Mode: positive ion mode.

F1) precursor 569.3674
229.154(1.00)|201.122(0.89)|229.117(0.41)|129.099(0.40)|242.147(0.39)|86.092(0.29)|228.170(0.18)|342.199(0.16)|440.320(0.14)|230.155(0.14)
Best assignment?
Ion formula probably C27H49N6O7+. (p = 0.71). Observed at 314 s.
Annotated peaks: 229.154 = C11H21N2O3+ | 228.170 = C11H22N3O2+ | 201.122 = C9H17N2O3+

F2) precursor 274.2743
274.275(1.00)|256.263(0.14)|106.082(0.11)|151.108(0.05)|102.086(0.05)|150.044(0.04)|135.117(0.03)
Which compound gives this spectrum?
Ion formula C16H36NO2+; adduct and structure open. Observed at 376 s.

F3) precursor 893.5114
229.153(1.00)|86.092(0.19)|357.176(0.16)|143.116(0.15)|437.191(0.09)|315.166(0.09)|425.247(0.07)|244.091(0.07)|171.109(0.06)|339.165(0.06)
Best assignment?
Ion formula probably C46H69N8O10+. (p = 0.67). Observed at 413 s.

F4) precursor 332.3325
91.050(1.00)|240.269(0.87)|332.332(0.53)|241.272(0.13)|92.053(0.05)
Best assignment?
Ion formula C23H42N+; adduct and structure open. Observed at 520 s.

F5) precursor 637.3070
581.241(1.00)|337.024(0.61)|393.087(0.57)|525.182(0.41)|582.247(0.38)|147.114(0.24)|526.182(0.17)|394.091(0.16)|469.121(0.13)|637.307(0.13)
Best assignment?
Ion formula probably C33H51O8P2+. (p = 0.58). Observed at 596 s.
Annotated peaks: 637.307 = C33H51O8P2+ (precursor) | 581.241 = C29H43O8P2+ (C4H8 lost) | 525.182 = C25H35O8P2+ (C8H16 lost) | 393.087 = C15H23O8P2+
Ranked candidates for C33H50O8P2 [M+H]+: 0.42 CC(C)(C)c1ccc(OP2(=O)OCC3(CO2)COP(=O)(Oc2ccc(C(C)(C)C)cc2C(C)(C)C)OC3)c(C(C)(C)C)c1 | 0.58 none of these

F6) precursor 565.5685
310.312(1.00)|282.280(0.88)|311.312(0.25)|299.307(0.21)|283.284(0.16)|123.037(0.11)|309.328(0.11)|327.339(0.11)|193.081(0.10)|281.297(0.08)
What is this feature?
Tentatively N-[2-(hexadecanoylamino)ethyl]octadecanamide, CCCCCCCCCCCCCCCCCC(=O)NCCNC(=O)CCCCCCCCCCCCCCC or a related isomer (C36H72N2O2, [M+H]+). This scan alone may not settle the call. (p = 0.68). Observed at 722 s.
Annotated peaks: 327.339 = C20H43N2O+ | 310.312 = C20H40NO+ | 309.328 = C20H41N2+ | 299.307 = C18H39N2O+ | 282.280 = C18H36NO+ | 281.297 = C18H37N2+
Ranked candidates for C36H72N2O2 [M+H]+: 0.68 N-[2-(hexadecanoylamino)ethyl]octadecanamide, CCCCCCCCCCCCCCCCCC(=O)NCCNC(=O)CCCCCCCCCCCCCCC | 0.32 none of these

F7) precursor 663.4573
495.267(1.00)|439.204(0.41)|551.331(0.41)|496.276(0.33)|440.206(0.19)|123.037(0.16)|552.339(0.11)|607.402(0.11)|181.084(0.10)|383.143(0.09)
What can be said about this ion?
Tentatively Tris(2,4-di-tert-butylphenyl)phosphate, CC(C)(C)c1ccc(OP(=O)(Oc2ccc(C(C)(C)C)cc2C(C)(C)C)Oc2ccc(C(C)(C)C)cc2C(C)(C)C)c(C(C)(C)C)c1 or a related isomer (C42H63O4P, [M+H]+). This scan alone may not settle the call. (p = 0.56). Observed at 823 s.
Annotated peaks: 551.331 = C34H48O4P+ (C8H16 lost) | 495.267 = C30H40O4P+ (C12H24 lost) | 439.204 = C26H32O4P+ | 383.143 = C22H24O4P+
Ranked candidates for C42H63O4P [M+H]+: 0.23 Tris(2,4-di-tert-butylphenyl)phosphate, CC(C)(C)c1ccc(OP(=O)(Oc2ccc(C(C)(C)C)cc2C(C)(C)C)Oc2ccc(C(C)(C)C)cc2C(C)(C)C)c(C(C)(C)C)c1 | 0.03 tris(2,5-ditert-butylphenyl) phosphate, CC(C)(C)c1ccc(C(C)(C)C)c(OP(=O)(Oc2cc(C(C)(C)C)ccc2C(C)(C)C)Oc2cc(C(C)(C)C)ccc2C(C)(C)C)c1 | 0.03 tris(2,3-ditert-butylphenyl) phosphate, CC(C)(C)c1cccc(OP(=O)(Oc2cccc(C(C)(C)C)c2C(C)(C)C)Oc2cccc(C(C)(C)C)c2C(C)(C)C)c1C(C)(C)C | 0.71 none of these

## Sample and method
Organism or sample type: Homo sapiens
Instrument: maXis
Extract: ethyl acetate and methanol
Material: sputum
Method: Bruker maXis Impact II, C18 reversed-phase LC-MS/MS
Clinical group: cystic fibrosis
Dataset: Longitudinal CF Sputum Samples
Tags: Cystic Fibrosis
MassIVE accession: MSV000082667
